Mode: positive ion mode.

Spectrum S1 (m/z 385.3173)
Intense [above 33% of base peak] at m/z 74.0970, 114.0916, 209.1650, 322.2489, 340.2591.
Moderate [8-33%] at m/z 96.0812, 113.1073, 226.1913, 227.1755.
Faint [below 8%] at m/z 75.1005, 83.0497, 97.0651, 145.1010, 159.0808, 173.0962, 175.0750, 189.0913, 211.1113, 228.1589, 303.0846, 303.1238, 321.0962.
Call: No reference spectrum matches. No confident formula. By mass alone: 114.0916 C6H12NO+, 113.1073 C6H13N2+, 96.0812 C6H10N+, 74.0970 C4H12N+. Retention time: 184 s.

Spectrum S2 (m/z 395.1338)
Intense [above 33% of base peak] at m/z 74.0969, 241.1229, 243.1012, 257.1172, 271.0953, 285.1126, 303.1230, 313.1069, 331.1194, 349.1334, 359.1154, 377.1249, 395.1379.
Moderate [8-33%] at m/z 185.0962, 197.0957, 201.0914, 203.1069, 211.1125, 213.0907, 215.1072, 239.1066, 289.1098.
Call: Likely formula C19H22O9 ([M+H]+, ion C19H23O9+). (p = 0.91). Retention time: 184 s.
Peak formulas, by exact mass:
395.1379: C19H23O9+ (precursor)
377.1249: C19H21O8+
331.1194: C18H19O6+
303.1230: C17H19O5+
285.1126: C17H17O4+
257.1172: C16H17O3+
241.1229: C16H17O2+
239.1066: C16H15O2+
215.1072: C14H15O2+
211.1125: C15H15O+
203.1069: C13H15O2+
201.0914: C13H13O2+
185.0962: C13H13O+

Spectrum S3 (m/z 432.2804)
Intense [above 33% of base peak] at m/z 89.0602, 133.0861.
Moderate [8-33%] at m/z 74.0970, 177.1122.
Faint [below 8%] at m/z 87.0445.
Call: Likely Nonaethylene glycol, OCCOCCOCCOCCOCCOCCOCCOCCOCCO (C18H38O10, [M+NH4]+). Class: Organooxygen compounds. (p = 0.86). Retention time: 185 s.
Peak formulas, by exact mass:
177.1122: C8H17O4+ (*CCOCCOCCOCCO)
133.0861: C6H13O3+ (*CCOCCOCCO)
89.0602: C4H9O2+ (*CCOCCO)
87.0445: C4H7O2+
Structure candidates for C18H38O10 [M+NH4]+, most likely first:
Nonaethylene glycol, OCCOCCOCCOCCOCCOCCOCCOCCOCCO, p=86%
not listed, p=14%

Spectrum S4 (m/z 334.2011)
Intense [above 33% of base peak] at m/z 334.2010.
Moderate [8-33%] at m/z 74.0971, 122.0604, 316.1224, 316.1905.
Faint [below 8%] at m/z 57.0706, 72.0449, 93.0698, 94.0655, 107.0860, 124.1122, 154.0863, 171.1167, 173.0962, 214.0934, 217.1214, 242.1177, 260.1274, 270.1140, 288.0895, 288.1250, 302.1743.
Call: Likely formula C19H27NO4 ([M+H]+, ion C19H28NO4+). Retention time: 185 s.

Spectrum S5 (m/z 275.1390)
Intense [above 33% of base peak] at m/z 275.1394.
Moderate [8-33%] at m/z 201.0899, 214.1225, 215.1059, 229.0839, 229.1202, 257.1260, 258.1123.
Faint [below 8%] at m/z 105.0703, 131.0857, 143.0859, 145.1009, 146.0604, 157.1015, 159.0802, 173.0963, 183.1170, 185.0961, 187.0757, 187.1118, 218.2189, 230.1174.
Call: Ion formula C15H19N2O3+; adduct and structure open. A better scan would help confirm this. (p = 0.95). Retention time: 185 s.
Peak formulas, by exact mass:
275.1394: C15H19N2O3+ (precursor)
230.1174: C14H16NO2+
214.1225: C14H16NO+
187.1118: C13H15O+
187.0757: C12H11O2+
185.0961: C13H13O+
183.1170: C14H15+
173.0963: C12H13O+
159.0802: C11H11O+
157.1015: C12H13+
146.0604: C9H8NO+
145.1009: C11H13+
143.0859: C11H11+
131.0857: C10H11+
105.0703: C8H9+

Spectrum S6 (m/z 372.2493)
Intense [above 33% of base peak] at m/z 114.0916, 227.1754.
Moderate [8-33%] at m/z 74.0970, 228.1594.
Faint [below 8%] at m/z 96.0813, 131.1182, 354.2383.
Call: Likely formula C18H33N3O5 ([M+H]+, ion C18H34N3O5+). (p = 0.85). Retention time: 186 s.
Peak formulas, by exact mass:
228.1594: C12H22NO3+
227.1754: C12H23N2O2+
131.1182: C6H15N2O+
114.0916: C6H12NO+
96.0813: C6H10N+
74.0970: C4H12N+

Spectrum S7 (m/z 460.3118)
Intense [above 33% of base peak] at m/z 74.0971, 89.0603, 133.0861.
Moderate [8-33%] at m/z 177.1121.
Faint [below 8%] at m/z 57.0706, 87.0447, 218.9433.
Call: Best ion formula, uncertain: C20H46NO10+. (p = 0.57). Retention time: 187 s.
Peak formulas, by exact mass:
177.1121: C8H17O4+
133.0861: C6H13O3+
89.0603: C4H9O2+
87.0447: C4H7O2+
57.0706: C4H9+

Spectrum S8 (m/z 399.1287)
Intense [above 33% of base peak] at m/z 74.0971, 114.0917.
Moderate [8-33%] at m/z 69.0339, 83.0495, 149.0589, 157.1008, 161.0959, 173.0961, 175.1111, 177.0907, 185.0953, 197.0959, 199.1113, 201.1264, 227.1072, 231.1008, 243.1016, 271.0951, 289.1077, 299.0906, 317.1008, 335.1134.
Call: Ion formula C18H23O10+; adduct and structure open. A better scan would help confirm this. Some main peaks are unassigned, so the spectrum may be mixed. Retention time: 190 s.

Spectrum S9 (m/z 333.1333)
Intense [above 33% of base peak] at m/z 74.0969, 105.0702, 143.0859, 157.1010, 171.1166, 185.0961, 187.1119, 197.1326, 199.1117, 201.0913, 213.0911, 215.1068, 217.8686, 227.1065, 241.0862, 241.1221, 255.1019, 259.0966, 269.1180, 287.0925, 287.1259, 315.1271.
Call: Likely formula C18H20O6 ([M+H]+, ion C18H21O6+). (p = 0.92). Retention time: 190 s.
Peak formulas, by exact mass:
287.0925: C16H15O5+
269.1180: C17H17O3+
259.0966: C15H15O4+
255.1019: C16H15O3+
241.0862: C15H13O3+
215.1068: C14H15O2+
213.0911: C14H13O2+
201.0913: C13H13O2+
199.1117: C14H15O+
197.1326: C15H17+
187.1119: C13H15O+
185.0961: C13H13O+
171.1166: C13H15+
157.1010: C12H13+
143.0859: C11H11+
105.0702: C8H9+

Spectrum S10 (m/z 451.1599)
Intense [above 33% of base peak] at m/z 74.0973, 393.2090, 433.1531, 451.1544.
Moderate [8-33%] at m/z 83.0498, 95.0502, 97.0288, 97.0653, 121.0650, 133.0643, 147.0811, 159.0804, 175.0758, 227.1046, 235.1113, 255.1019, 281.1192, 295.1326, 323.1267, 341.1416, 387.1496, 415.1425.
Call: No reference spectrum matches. No confident formula. By mass alone: 121.0650 C8H9O+, 97.0653 C6H9O+, 97.0288 C5H5O2+, 83.0498 C5H7O+. Retention time: 190 s.

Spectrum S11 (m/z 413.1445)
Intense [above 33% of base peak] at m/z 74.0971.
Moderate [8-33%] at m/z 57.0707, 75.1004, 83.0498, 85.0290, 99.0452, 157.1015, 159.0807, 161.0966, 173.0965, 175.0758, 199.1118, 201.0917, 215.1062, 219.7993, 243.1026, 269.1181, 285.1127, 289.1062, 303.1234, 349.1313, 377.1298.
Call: Best ion formula, uncertain: C19H25O10+. Some main peaks are unassigned, so the spectrum may be mixed. Retention time: 192 s.

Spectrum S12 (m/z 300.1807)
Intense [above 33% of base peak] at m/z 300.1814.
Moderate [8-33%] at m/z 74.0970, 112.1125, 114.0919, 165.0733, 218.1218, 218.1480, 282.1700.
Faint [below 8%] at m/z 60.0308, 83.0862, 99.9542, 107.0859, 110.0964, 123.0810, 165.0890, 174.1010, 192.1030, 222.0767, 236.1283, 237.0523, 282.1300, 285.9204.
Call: Best ion formula, uncertain: C15H26NO5+. Retention time: 193 s.

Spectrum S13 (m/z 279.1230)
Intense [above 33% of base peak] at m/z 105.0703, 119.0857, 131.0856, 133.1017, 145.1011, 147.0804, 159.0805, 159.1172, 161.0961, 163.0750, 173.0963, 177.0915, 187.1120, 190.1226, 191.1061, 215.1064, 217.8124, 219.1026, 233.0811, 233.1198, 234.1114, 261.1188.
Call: Ion formula C15H19O5+; adduct and structure open. (p = 1.00). Retention time: 193 s.
Peak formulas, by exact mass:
233.0811: C13H13O4+
219.1026: C13H15O3+
187.1120: C13H15O+
177.0915: C11H13O2+
173.0963: C12H13O+
163.0750: C10H11O2+
161.0961: C11H13O+
159.1172: C12H15+
159.0805: C11H11O+
147.0804: C10H11O+
145.1011: C11H13+
133.1017: C10H13+
131.0856: C10H11+
119.0857: C9H11+
105.0703: C8H9+

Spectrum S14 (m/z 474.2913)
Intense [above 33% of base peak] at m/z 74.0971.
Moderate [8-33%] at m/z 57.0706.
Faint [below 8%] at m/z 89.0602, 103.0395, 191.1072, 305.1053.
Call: Best ion formula, uncertain: C20H44NO11+. (p = 0.82). Retention time: 194 s.
Peak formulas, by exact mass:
191.1072: C12H15O2+
103.0395: C4H7O3+
89.0602: C4H9O2+
57.0706: C4H9+

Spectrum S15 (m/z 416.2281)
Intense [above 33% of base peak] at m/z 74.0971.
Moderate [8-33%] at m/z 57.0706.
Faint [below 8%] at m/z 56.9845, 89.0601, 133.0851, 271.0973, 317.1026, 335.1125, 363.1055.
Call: Best ion formula, uncertain: C20H34NO8+. This ion alone may not settle the call. (p = 0.74). Retention time: 198 s.
Peak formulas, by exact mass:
89.0601: C4H9O2+
74.0971: C4H12N+
57.0706: C4H9+

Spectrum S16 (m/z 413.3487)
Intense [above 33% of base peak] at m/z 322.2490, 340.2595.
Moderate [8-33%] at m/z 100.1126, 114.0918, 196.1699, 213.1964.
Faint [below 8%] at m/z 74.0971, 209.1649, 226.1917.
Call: Best ion formula, uncertain: C22H45N4O3+. Retention time: 199 s.

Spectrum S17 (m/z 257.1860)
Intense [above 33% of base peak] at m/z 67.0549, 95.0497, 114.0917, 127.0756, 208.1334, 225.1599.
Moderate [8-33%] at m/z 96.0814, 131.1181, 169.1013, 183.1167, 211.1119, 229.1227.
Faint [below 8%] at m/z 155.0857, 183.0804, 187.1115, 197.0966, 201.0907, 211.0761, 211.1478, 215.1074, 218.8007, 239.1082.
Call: Likely formula C13H24N2O3 ([M+H]+, ion C13H25N2O3+). (p = 0.86). Retention time: 199 s.
Peak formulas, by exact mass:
225.1599: C12H21N2O2+
208.1334: C12H18NO2+
131.1181: C6H15N2O+
127.0756: C7H11O2+
114.0917: C6H12NO+
96.0814: C6H10N+
95.0497: C6H7O+
67.0549: C5H7+

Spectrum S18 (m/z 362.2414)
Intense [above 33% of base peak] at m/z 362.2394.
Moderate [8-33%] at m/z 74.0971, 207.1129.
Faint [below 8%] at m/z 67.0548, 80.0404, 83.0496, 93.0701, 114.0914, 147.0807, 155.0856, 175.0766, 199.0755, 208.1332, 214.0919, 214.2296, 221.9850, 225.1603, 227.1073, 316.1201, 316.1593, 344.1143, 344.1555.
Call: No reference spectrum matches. No confident formula. By mass alone: 155.0856 C12H11+, 147.0807 C10H11O+, 114.0914 C6H12NO+, 93.0701 C7H9+, 83.0496 C5H7O+, 74.0971 C4H12N+, 67.0548 C5H7+. Retention time: 200 s.

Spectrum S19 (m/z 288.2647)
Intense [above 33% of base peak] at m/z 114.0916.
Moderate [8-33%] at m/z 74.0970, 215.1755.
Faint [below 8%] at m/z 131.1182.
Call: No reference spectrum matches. Candidate ion formulas, none certain: C15H34N3O2+ 0.77. The first would be C15H33N3O2 as [M+H]+. Assuming C15H34N3O2+: peaks explained: 215.1755 C11H23N2O2+, 131.1182 C6H15N2O+, 114.0916 C6H12NO+, 74.0970 C4H12N+. Retention time: 200 s.

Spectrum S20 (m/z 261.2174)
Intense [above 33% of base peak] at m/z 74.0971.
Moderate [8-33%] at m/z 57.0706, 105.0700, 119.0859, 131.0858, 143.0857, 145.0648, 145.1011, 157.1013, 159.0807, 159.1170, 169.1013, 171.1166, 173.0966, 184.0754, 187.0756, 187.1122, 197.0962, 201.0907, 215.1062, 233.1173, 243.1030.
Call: Best ion formula, uncertain: C13H29N2O3+. A better scan would help confirm this. Some main peaks are unassigned, so the spectrum may be mixed. Retention time: 200 s.

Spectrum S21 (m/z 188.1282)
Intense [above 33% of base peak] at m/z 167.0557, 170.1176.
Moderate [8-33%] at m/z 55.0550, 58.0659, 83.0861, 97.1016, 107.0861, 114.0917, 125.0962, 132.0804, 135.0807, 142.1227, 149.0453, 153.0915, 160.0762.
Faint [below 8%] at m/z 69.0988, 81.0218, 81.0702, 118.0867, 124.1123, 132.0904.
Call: Ion formula C9H18NO3+; adduct and structure open. (p = 0.98). Retention time: 201 s.
Peak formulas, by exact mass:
170.1176: C9H16NO2+
153.0915: C9H13O2+
142.1227: C8H16NO+
135.0807: C9H11O+
125.0962: C8H13O+
124.1123: C8H14N+
118.0867: C5H12NO2+
114.0917: C6H12NO+
107.0861: C8H11+
97.1016: C7H13+
83.0861: C6H11+
81.0702: C6H9+
58.0659: C3H8N+
55.0550: C4H7+
Structure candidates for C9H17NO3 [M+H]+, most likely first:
9-amino-9-oxononanoic acid, NC(=O)CCCCCCCC(=O)O, p=15%
not listed, p=85%

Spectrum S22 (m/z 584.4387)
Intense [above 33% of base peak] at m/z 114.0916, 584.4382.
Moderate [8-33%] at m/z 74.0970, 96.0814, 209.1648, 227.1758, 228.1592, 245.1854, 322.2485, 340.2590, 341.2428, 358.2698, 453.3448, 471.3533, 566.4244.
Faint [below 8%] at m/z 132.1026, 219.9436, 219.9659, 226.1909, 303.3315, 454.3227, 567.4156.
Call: Likely NCCCCCC(=O)NCCCCCC(=O)NCCCCCC(=O)NCCCCCC(=O)NCCCCCC(=O)O (C30H57N5O6, [M+H]+). Class: Fatty Acyls. (p = 0.79). Retention time: 204 s.
Peak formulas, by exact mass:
584.4382: C30H58N5O6+ (precursor)
453.3448: C24H45N4O4+ (*C(=O)CCCCCNC(=O)CCCCCNC(=O)CCCCCNC(=O)CCCCCN)
341.2428: C16H31N5O3+•
227.1758: C12H23N2O2+ (*C(=O)CCCCCNC(=O)CCCCCN)
209.1648: C12H21N2O+
132.1026: C6H14NO2+ (*NCCCCCC(=O)O)
114.0916: C6H12NO+ (*C(=O)CCCCCN)
96.0814: C6H10N+
74.0970: C4H12N+ (*CCCCN)
Structure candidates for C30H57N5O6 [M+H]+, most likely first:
NCCCCCC(=O)NCCCCCC(=O)NCCCCCC(=O)NCCCCCC(=O)NCCCCCC(=O)O, p=79%
not listed, p=21%

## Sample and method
Source given for the study: environmental samples
Instrument: Q Exactive HF
Preparation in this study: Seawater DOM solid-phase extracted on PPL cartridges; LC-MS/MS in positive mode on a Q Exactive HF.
Method: LC-MS/MS positive mode, Q Exactive HF
Material: seawater dissolved organic matter
Extract: PPL solid-phase extraction
Setting: incubation experiment E1
Study: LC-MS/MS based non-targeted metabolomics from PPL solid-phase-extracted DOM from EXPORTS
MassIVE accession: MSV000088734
